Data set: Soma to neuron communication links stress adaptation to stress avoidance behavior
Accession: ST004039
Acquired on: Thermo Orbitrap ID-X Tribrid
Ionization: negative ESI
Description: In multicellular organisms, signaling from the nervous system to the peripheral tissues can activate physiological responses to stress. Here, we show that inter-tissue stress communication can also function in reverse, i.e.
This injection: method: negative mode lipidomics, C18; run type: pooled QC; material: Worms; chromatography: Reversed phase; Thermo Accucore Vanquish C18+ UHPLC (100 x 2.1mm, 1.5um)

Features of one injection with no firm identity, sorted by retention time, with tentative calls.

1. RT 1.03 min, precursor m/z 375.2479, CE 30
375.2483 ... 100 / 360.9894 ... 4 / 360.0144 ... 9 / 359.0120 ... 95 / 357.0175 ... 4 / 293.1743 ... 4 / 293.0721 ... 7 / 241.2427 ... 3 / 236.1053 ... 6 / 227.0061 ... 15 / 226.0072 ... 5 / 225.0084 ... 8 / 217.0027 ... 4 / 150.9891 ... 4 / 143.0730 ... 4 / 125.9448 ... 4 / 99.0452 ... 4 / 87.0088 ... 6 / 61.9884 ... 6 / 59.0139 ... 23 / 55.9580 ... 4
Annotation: Unknown. The spectrum may be mixed.

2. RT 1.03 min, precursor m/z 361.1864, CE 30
221.5761 ... 17 / 191.9506 ... 18 / 80.7120 ... 17 / 60.1345 ... 16 / 59.0139 ... 100 C2H3O2-
Annotation: Ion formula C17H29O8-; adduct and structure open. This scan alone may not settle the call. (p = 0.96) The spectrum may be mixed.

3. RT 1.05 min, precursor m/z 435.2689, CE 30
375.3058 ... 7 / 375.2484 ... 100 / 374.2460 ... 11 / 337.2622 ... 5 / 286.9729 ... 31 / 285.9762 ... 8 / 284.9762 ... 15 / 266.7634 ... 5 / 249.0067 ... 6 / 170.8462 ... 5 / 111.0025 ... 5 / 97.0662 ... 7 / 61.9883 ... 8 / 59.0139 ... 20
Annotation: Ion formula probably C23H36N3O5-. What was isolated is the M+1 isotope of that ion. The spectrum may be mixed.

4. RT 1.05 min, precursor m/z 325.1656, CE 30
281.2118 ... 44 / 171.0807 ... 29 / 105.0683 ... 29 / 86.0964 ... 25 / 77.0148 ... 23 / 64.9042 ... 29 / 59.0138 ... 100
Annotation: Ion formula probably C17H25O6-. This scan alone may not settle the call. The spectrum may be mixed.

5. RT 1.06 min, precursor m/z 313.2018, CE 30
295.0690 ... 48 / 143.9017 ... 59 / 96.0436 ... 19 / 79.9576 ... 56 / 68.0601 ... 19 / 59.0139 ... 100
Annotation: Ion formula probably C17H29O5-. This scan alone may not settle the call. The spectrum may be mixed.

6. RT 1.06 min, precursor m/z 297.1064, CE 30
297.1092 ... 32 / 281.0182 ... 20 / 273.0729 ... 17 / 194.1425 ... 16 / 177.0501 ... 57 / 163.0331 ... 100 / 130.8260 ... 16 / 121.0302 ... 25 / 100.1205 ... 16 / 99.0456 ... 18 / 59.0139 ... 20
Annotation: No annotation. The spectrum may be mixed.

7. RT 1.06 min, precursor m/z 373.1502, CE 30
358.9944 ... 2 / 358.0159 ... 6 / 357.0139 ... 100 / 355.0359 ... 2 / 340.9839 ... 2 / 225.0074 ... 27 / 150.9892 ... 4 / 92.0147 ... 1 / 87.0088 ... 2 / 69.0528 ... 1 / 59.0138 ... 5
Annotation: Ion formula probably C17H25O9-. Another ion of the same compound would help confirm this. Much of the strong signal is not assigned to this ion. The spectrum may be mixed.

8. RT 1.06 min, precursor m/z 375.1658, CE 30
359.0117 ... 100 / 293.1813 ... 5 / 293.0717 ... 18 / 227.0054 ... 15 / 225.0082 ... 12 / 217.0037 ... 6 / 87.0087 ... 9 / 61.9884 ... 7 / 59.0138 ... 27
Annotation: Ion formula probably C17H27O9-. This scan alone may not settle the call. The spectrum may be mixed.
